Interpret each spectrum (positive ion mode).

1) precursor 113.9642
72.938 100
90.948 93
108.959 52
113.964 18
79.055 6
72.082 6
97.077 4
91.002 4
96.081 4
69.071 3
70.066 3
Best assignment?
Likely iron adduct ion: FeC2H4NO+. Eluted at 29.5 min.

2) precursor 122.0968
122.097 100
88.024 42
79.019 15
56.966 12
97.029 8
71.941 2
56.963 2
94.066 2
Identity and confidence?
Ion formula probably C8H12N+. The call may need more than this one scan. Eluted at 29.5 min.

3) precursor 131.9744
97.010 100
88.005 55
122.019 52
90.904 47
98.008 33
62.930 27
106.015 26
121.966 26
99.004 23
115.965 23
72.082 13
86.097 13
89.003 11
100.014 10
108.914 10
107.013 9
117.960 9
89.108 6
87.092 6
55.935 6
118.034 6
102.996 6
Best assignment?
No confident match or formula. Eluted at 29.5 min.

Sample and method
Mass spectrometer: Q Exactive
Run details: method: iterative inclusion list acquisition; run type: pooled QC
Project: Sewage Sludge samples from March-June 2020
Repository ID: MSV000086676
